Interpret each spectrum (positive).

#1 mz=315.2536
57.0708:96[C4H9+] 58.0660:99 67.0550:34[C5H7+] 69.0706:76[C5H9+] 71.0863:94[C5H11+] 81.0706:97[C6H9+] 83.0862:96[C6H11+] 85.1019:29[C6H13+] 95.0862:92[C7H11+] 97.1018:100[C7H13+] 107.0862:31[C8H11+] 109.1016:78[C8H13+] 111.1174:67[C8H15+] 121.1017:53[C9H13+ (loss of C9H22O4)] 123.1173:81[C9H15+ (loss of C9H20O4)] 135.1168:36[C10H15+ (loss of C8H20O4)] 137.1329:36[C10H17+ (loss of C8H18O4)] 139.1121:70[C9H15O+ (loss of C9H20O3)] 141.1277:85[C9H17O+ (loss of C9H18O3)] 149.1329:28[C11H17+ (loss of C7H18O4)] 161.1327:25[C12H17+ (loss of C6H18O4)] 203.1282:98[C10H19O4+ (loss of C8H16)] 245.2269:59 253.2529:44[C17H33O+ (loss of CH2O3)] 263.2374:51 281.2479:36 296.3306:32 299.2580:65
What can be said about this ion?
C18H35O4+; most likely C18H34O4 as [M+H]+. No structure assigned. Estimated probability 0.83. Retention 36.2 min.

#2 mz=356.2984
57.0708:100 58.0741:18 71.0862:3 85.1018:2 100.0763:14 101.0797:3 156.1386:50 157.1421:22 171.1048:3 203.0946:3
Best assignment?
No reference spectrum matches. Ranked ion formulas (unconfirmed): C21H42NOS+ (score 0.85, explains 63%). If right, neutral C21H41NOS, [M+H]+. Assuming C21H42NOS+: fragments: 156.1386 C9H18NO+, 100.0763 C5H10NO+, 57.0708 C4H9+. Retention 36.2 min.

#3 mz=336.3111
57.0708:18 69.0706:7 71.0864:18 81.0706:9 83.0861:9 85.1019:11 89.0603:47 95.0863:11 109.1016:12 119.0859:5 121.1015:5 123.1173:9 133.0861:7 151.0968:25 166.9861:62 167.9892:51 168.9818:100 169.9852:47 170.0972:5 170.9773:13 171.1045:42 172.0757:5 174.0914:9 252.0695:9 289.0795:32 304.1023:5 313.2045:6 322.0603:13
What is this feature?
Ion formula C18H42NO4+; adduct and structure open. This scan alone may not settle the call. Some main peaks are unassigned, so the spectrum may be mixed. Retention 36.1 min.

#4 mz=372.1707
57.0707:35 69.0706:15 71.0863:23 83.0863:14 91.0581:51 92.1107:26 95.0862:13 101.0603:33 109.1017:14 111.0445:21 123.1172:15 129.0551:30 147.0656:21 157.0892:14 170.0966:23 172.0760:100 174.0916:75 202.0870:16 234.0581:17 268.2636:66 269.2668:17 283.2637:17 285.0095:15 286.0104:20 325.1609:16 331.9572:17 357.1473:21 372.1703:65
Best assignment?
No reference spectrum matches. No formula scored well. Small ions: 129.0551 C6H9O3+, 123.1172 C9H15+, 111.0445 C6H7O2+, 109.1017 C8H13+, 101.0603 C5H9O2+, 95.0862 C7H11+, 83.0863 C6H11+, 71.0863 C5H11+, 69.0706 C5H9+, 57.0707 C4H9+. Retention 36.2 min.

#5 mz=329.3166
57.0707:15[C4H9+] 60.0453:3 69.0707:8[C5H9+] 71.0863:8[C5H11+] 81.0706:8[C6H9+] 83.0863:8[C6H11+] 85.1020:5[C6H13+] 91.0548:5[C7H7+] 95.0861:10[C7H11+] 97.1018:6[C7H13+] 98.9848:69 109.1018:9[C8H13+] 111.1174:3 119.0860:20[C9H11+] 121.1020:5[C9H13+] 123.1170:6[C9H15+] 135.1171:3 137.1328:4 149.1328:3 163.1486:3 172.0762:3 174.0919:4 174.9924:4 186.0916:3 203.0945:5 268.2639:100[C17H34NO+ (loss of C2H7NO)] 269.2674:11 313.2185:5
Which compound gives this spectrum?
C19H41N2O2+; most likely C19H40N2O2 as [M+H]+. No structure assigned. Likely class: Fatty Acyls. Estimated probability 0.84. Retention 36.2 min.
Candidates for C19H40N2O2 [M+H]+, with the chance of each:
- N,N-dimethyl-3-(tetradecanoylamino)propan-1-amine oxide, CCCCCCCCCCCCCC(=O)NCCC[N+](C)(C)[O-] 0.42
- something else 0.58

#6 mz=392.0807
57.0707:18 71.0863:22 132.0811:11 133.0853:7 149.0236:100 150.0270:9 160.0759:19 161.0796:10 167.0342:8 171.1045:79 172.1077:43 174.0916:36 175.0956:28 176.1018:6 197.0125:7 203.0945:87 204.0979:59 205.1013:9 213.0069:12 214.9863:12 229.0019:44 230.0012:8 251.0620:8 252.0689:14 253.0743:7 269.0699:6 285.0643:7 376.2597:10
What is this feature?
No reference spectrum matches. No formula scored well. Small ions: 132.0811 C9H10N+, 71.0863 C5H11+, 57.0707 C4H9+. Retention 36.1 min.

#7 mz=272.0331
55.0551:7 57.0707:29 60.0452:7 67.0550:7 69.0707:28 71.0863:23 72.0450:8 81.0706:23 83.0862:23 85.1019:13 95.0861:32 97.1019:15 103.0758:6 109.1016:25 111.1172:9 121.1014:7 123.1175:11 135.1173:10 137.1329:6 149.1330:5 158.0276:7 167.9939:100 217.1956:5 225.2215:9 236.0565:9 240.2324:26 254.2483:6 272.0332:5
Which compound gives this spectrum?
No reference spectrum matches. Ranked ion formulas (unconfirmed): C12H15ClNS2+ (score 0.28, explains 84%). Small ions: 81.0706 C6H9+, 72.0450 C3H6NO+, 71.0863 C5H11+, 69.0707 C5H9+, 67.0550 C5H7+, 60.0452 C2H6NO+, 57.0707 C4H9+, 55.0551 C4H7+. Retention 36.1 min.

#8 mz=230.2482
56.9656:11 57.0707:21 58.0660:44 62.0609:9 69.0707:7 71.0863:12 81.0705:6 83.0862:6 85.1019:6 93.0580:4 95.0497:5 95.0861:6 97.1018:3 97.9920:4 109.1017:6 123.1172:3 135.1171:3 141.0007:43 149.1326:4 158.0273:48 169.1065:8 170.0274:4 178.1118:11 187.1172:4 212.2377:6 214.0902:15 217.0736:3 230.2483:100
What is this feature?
Ion formula C14H32NO+; adduct and structure open. Retention 36.2 min.

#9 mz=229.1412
55.0551:4[C4H7+ (loss of C6H15NaO4)] 56.9657:10 57.0708:25[C4H9+ (loss of C6H13NaO4)] 58.0660:19 60.0452:6 62.0609:4 67.0550:4[C5H7+ (loss of C5H15NaO4)] 69.0707:10[C5H9+ (loss of C5H13NaO4)] 71.0864:17[C5H11+ (loss of C5H11NaO4)] 81.0706:6[C6H9+ (loss of C4H13NaO4)] 83.0862:10[C6H11+ (loss of C4H11NaO4)] 85.1019:9[C6H13+ (loss of C4H9NaO4)] 87.0448:3[C4H7O2+ (loss of C6H15NaO2)] 89.0604:5[C4H9O2+ (loss of C6H13NaO2)] 95.0862:11[C7H11+ (loss of C3H11NaO4)] 97.1019:7[C7H13+ (loss of C3H9NaO4)] 97.9919:5 105.0339:4 108.0450:28 109.1017:12[C8H13+ (loss of C2H9NaO4)] 123.1174:4[C9H15+ (loss of CH7NaO4)] 141.0007:5 151.0394:8 170.0272:4 175.1492:3 212.1647:4 212.2375:4 229.1412:100[precursor]
Which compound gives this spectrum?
C10H22NaO4+; most likely C10H22O4 as [M+Na]+. No structure assigned. This scan alone may not settle the call. Estimated probability 0.72. Retention 36.2 min.

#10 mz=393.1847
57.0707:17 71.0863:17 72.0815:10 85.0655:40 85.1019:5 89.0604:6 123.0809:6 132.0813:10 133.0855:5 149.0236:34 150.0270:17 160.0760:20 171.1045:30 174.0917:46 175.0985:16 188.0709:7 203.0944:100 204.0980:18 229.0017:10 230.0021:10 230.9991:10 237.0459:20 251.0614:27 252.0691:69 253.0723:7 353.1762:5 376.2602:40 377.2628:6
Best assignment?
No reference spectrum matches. Ranked ion formulas (unconfirmed): C20H29N2O4S+ (score 0.37, explains 76%). Small ions: 132.0813 C9H10N+, 123.0809 C8H11O+, 89.0604 C4H9O2+, 85.0655 C5H9O+, 72.0815 C4H10N+, 71.0863 C5H11+, 57.0707 C4H9+. Retention 36.1 min.

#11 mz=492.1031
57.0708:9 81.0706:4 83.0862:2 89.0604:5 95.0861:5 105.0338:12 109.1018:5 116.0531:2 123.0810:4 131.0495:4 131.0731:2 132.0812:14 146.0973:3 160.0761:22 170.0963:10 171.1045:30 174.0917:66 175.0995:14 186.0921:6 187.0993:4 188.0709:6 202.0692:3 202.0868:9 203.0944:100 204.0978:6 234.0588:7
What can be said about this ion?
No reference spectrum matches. No formula scored well. Small ions: 132.0812 C9H10N+, 109.1018 C8H13+, 95.0861 C7H11+, 89.0604 C4H9O2+, 57.0708 C4H9+. Retention 36.1 min.

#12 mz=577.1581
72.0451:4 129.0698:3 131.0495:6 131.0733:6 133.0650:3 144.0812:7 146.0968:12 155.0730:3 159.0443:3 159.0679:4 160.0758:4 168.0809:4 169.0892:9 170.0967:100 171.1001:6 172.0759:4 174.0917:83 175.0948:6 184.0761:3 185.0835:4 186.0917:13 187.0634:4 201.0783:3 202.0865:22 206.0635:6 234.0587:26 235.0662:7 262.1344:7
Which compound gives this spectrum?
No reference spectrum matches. No formula scored well. Small ions: 146.0968 C10H12N+, 144.0812 C10H10N+. Retention 36.2 min.

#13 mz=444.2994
57.0708:26[C4H9+] 69.0453:3 69.0705:4[C5H9+] 71.0863:25[C5H11+] 73.0474:4 81.0704:3 83.0864:5[C6H11+] 85.1018:15[C6H13+] 89.0604:100[C4H9O2+] 90.0635:3 91.0582:8[C4H11S+] 95.0861:4[C7H11+] 97.1017:3 107.0706:5[C4H11O3+] 109.1014:4 133.0863:22[C6H13O3+] 151.0968:46[C6H15O4+] 167.0555:3 174.0914:5 311.2949:45 312.2979:5 359.0281:7
Annotation?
C20H46NO7S+; most likely C20H42O7S as [M+NH4]+. No structure assigned. Estimated probability 0.73. Retention 36.2 min.
Candidates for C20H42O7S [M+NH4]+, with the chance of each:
- 2-[2-(2-tetradecoxyethoxy)ethoxy]ethyl hydrogen sulfate, CCCCCCCCCCCCCCOCCOCCOCCOS(=O)(=O)O 0.37
- something else 0.63

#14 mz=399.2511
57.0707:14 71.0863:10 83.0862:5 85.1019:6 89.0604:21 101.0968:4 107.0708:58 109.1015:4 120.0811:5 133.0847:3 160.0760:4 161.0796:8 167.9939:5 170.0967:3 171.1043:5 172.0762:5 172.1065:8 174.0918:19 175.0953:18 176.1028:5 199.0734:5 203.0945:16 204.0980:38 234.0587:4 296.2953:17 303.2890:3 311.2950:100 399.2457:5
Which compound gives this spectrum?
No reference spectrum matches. No formula scored well. Small ions: 107.0708 C4H11O3+, 89.0604 C4H9O2+, 85.1019 C6H13+, 83.0862 C6H11+, 71.0863 C5H11+, 57.0707 C4H9+. Possible markers: 89.0604 (polyethylene glycol unit). Retention 36.1 min.

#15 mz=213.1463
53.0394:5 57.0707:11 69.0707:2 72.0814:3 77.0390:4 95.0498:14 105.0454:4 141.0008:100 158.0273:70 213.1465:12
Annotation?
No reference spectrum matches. No formula scored well. Small ions: 57.0707 C4H9+. Retention 36.1 min.

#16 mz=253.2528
55.0550:9[C4H7+ (loss of C13H26O)] 57.0707:68[C4H9+ (loss of C13H24O)] 59.9912:11 67.0550:12[C5H7+ (loss of C12H26O)] 69.0707:30[C5H9+ (loss of C12H24O)] 71.0863:45[C5H11+ (loss of C12H22O)] 81.0706:35[C6H9+ (loss of C11H24O)] 83.0863:21[C6H11+ (loss of C11H22O)] 85.1019:13[C6H13+ (loss of C11H20O)] 95.0862:38[C7H11+ (loss of C10H22O)] 97.1019:19[C7H13+ (loss of C10H20O)] 98.9849:10 109.1016:35[C8H13+ (loss of C9H20O)] 111.1175:11[C8H15+ (loss of C9H18O)] 116.0533:52 117.0573:10 118.0491:8 123.1172:28[C9H15+ (loss of C8H18O)] 137.1330:13[C10H17+ (loss of C7H16O)] 141.1277:18[C9H17O+ (loss of C8H16)] 151.1485:9[C11H19+ (loss of C6H14O)] 167.9939:8 171.1045:11 172.1161:43 173.1194:20 238.0584:100 239.0407:81 253.2522:10[precursor]
What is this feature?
Ion formula probably C17H33O+. Estimated probability 0.65. Retention 36.1 min.

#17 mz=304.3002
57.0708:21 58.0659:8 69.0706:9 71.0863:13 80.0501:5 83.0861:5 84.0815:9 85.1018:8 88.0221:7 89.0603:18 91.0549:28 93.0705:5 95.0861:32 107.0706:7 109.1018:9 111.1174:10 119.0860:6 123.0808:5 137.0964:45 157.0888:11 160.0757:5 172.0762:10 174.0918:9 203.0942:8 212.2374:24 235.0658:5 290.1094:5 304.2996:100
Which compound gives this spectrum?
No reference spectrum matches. No formula scored well. Small ions: 119.0860 C9H11+, 111.1174 C8H15+, 109.1018 C8H13+, 95.0861 C7H11+, 93.0705 C7H9+, 91.0549 C7H7+, 89.0603 C4H9O2+, 85.1018 C6H13+, 84.0815 C5H10N+, 83.0861 C6H11+, 80.0501 C5H6N+, 71.0863 C5H11+, 69.0706 C5H9+, 58.0659 C3H8N+, 57.0708 C4H9+. Possible markers: 91.0549 (benzyl or tropylium), 89.0603 (polyethylene glycol unit), 84.0815 (lysine or pipecolate immonium). Retention 36.2 min.

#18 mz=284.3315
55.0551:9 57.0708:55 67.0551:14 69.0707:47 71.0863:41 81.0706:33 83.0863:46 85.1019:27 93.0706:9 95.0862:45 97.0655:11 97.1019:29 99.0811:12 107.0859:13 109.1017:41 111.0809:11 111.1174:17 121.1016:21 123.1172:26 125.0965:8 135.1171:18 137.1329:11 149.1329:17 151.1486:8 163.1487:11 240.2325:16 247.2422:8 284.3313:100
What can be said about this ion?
Ion formula probably C19H42N+. Retention 36.2 min.

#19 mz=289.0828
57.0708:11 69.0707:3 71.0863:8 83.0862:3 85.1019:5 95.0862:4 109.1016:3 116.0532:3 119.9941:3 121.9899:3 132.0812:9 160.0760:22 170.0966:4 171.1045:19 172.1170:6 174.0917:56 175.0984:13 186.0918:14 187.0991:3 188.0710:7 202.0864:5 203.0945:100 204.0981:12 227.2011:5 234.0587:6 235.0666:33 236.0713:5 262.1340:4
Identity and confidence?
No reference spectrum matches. No formula scored well. Small ions: 132.0812 C9H10N+, 85.1019 C6H13+, 71.0863 C5H11+, 57.0708 C4H9+. Retention 36.2 min.

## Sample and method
Source given for the study: environmental samples
This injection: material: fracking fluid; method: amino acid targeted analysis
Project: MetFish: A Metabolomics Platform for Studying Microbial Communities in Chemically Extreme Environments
